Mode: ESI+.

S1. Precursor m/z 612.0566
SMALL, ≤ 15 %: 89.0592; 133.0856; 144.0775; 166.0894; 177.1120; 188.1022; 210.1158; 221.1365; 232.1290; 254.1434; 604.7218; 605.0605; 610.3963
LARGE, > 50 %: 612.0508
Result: By mass alone: 133.0856 C6H13O3+, 89.0592 C4H9O2+. RT 466 s.

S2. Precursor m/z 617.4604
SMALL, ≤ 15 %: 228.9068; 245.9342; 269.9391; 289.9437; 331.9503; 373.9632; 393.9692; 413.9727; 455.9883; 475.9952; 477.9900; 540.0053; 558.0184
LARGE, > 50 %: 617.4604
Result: Composition C32H66NaO9+; not identified further. Another ion of the same compound would help confirm this. RT 462 s.

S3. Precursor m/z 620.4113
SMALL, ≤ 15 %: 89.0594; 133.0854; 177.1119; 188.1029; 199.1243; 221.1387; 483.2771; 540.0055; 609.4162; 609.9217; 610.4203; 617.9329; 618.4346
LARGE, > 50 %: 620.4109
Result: By mass alone: 133.0854 C6H13O3+, 89.0594 C4H9O2+. RT 481 s.

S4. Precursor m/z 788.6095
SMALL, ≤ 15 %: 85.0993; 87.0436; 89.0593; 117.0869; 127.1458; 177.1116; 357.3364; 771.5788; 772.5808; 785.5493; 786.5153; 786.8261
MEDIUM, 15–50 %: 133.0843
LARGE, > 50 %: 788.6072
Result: C40H86NO13+; most likely C40H82O13 as [M+NH4]+. No structure assigned. RT 457 s.

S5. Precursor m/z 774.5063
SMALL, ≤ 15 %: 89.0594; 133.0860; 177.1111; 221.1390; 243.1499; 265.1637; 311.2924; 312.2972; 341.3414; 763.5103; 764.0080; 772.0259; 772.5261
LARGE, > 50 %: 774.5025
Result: By mass alone: 133.0860 C6H13O3+, 89.0594 C4H9O2+. RT 472 s.

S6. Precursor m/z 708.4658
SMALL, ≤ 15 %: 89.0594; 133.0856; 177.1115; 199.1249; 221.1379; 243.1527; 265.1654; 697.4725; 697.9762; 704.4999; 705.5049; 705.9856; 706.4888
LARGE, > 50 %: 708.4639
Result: By mass alone: 133.0856 C6H13O3+, 89.0594 C4H9O2+. RT 475 s.

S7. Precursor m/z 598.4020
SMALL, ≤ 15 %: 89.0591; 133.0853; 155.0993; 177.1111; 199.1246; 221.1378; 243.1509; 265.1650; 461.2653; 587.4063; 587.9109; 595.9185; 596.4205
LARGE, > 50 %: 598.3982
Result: By mass alone: 89.0591 C4H9O2+. RT 481 s.

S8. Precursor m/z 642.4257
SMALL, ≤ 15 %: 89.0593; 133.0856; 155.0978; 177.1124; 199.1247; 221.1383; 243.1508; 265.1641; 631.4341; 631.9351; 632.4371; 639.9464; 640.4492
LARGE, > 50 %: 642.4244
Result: By mass alone: 133.0856 C6H13O3+, 89.0593 C4H9O2+. RT 479 s.

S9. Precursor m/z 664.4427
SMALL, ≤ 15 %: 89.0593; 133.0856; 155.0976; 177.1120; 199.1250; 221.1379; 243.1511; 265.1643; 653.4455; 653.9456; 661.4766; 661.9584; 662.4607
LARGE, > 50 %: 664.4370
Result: By mass alone: 133.0856 C6H13O3+, 89.0593 C4H9O2+. RT 477 s.

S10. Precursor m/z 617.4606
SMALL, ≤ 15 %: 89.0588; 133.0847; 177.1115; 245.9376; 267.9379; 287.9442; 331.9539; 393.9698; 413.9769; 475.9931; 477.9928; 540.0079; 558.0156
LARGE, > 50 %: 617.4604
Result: Composition C32H66NaO9+; not identified further. Another ion of the same compound would help confirm this. RT 464 s.

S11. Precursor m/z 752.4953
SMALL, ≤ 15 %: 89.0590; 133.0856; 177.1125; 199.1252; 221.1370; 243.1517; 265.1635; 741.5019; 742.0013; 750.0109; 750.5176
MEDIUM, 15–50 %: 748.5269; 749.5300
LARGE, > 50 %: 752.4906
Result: By mass alone: 133.0856 C6H13O3+, 89.0590 C4H9O2+. RT 473 s.

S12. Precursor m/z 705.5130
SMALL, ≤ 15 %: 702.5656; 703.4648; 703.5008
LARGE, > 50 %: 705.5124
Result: Ion formula probably C36H74NaO11+. Another ion of the same compound would help confirm this. RT 460 s.

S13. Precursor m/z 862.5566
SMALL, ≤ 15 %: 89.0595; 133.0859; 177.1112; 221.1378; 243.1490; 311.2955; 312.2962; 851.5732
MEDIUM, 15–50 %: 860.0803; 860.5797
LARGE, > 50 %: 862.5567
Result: By mass alone: 133.0859 C6H13O3+, 89.0595 C4H9O2+. RT 469 s.

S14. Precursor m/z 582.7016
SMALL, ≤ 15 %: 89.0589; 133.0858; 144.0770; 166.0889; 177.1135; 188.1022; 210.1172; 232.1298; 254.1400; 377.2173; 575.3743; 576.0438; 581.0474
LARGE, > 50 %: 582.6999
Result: By mass alone: 133.0858 C6H13O3+, 89.0589 C4H9O2+. RT 469 s.

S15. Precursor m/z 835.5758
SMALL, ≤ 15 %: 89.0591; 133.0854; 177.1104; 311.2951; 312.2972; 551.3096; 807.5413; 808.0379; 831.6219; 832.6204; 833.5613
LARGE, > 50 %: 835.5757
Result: Ion formula probably C42H84NaO14+. Another ion of the same compound would help confirm this. RT 471 s.

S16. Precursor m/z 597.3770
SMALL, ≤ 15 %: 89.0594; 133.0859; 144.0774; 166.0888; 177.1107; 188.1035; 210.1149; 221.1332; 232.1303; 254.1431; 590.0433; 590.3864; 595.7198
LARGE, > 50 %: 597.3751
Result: By mass alone: 133.0859 C6H13O3+, 89.0594 C4H9O2+. RT 468 s.

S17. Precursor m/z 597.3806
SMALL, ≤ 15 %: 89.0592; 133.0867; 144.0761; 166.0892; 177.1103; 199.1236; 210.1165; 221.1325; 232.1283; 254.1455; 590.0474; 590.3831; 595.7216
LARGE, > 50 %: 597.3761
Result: By mass alone: 144.0761 C5H10N3O2+, 89.0592 C4H9O2+. RT 467 s.

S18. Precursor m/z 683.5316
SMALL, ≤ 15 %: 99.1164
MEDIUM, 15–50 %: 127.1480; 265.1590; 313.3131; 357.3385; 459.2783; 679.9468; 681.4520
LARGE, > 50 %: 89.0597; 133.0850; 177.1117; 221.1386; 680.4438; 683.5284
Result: Ion formula probably C36H75O11+. A better scan would help confirm this. RT 461 s.
Chance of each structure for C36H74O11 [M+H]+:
  CCCCCCCCCCCCCCCCOCCOCCOCCOCCOCCOCCOCCOCCOCCOCCO 0.24
  not listed 0.76
Peaks:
  m/z 89.0597 C4H9O2+
  m/z 99.1164 C7H15+
  m/z 127.1480 C9H19+
  m/z 133.0850 C6H13O3+
  m/z 221.1386 C10H21O5+
  m/z 265.1590 C19H21O+
  m/z 459.2783 C20H43O11+

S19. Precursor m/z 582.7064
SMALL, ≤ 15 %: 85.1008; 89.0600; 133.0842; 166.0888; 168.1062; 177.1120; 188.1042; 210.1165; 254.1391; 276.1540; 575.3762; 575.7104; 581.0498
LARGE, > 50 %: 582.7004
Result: By mass alone: 89.0600 C4H9O2+, 85.1008 C6H13+. RT 468 s.

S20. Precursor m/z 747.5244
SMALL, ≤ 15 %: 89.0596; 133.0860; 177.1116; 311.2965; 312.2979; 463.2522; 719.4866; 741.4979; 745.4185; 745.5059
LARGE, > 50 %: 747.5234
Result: Ion formula probably C38H76NaO12+. RT 474 s.

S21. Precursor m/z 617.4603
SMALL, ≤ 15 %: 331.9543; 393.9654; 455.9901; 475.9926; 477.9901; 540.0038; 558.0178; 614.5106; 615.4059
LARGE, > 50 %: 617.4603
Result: Ion formula probably C32H66NaO9+. Another ion of the same compound would help confirm this. RT 463 s.

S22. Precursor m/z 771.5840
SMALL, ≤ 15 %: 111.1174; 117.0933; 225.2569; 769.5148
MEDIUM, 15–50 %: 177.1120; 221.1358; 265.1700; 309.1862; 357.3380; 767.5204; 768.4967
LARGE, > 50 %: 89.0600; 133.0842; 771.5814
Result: Ion formula probably C40H83O13+. RT 458 s.

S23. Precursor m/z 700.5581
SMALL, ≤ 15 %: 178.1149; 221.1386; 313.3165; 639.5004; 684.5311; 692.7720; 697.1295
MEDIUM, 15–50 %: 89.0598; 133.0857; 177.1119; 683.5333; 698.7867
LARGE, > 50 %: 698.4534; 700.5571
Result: Ion formula probably C36H78NO11+. RT 461 s.

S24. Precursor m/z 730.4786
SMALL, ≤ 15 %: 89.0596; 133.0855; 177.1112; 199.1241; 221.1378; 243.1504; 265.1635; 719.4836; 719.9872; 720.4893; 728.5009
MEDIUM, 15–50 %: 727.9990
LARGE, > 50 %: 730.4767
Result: By mass alone: 133.0855 C6H13O3+, 89.0596 C4H9O2+. RT 475 s.

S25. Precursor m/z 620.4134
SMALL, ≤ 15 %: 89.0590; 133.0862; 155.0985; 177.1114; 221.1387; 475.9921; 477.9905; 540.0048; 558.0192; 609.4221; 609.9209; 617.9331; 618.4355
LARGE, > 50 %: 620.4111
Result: By mass alone: 133.0862 C6H13O3+, 89.0590 C4H9O2+. RT 480 s.

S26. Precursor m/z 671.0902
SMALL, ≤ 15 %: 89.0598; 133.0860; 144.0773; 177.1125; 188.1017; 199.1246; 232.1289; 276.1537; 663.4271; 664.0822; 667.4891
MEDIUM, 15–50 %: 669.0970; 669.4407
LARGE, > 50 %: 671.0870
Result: By mass alone: 133.0860 C6H13O3+, 89.0598 C4H9O2+. RT 462 s.

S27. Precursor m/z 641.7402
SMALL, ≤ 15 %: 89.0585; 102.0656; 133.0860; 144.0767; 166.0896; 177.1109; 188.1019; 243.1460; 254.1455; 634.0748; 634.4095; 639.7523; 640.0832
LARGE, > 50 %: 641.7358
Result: By mass alone: 144.0767 C5H10N3O2+, 133.0860 C6H13O3+, 102.0656 C3H8N3O+. RT 464 s.

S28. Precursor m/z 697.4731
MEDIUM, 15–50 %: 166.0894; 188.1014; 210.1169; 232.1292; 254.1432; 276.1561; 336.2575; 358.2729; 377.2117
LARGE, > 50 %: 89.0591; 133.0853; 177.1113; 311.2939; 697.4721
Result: By mass alone: 133.0853 C6H13O3+, 89.0591 C4H9O2+. RT 476 s.

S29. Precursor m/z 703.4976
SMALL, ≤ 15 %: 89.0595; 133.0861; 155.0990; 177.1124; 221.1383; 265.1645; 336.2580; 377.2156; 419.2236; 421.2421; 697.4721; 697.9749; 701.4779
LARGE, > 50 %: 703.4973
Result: C36H72NaO11+; most likely C36H72O11 as [M+Na]+. No structure assigned. A better scan would help confirm this. RT 476 s.
Chance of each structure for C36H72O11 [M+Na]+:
  CCCCCCCCCCCCCCCCCC(=O)OCCOCCOCCOCCOCCOCCOCCOCCOCCO 0.35
  not listed 0.65
Peaks:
  m/z 89.0595 C4H9O2+
  m/z 133.0861 C6H13O3+
  m/z 221.1383 C10H21O5+
  m/z 265.1645 C12H25O6+
  m/z 377.2156 C18H33O8+
  m/z 419.2236 C18H36NaO9+
  m/z 421.2421 C20H37O9+
  m/z 703.4973 C36H72NaO11+ (precursor)
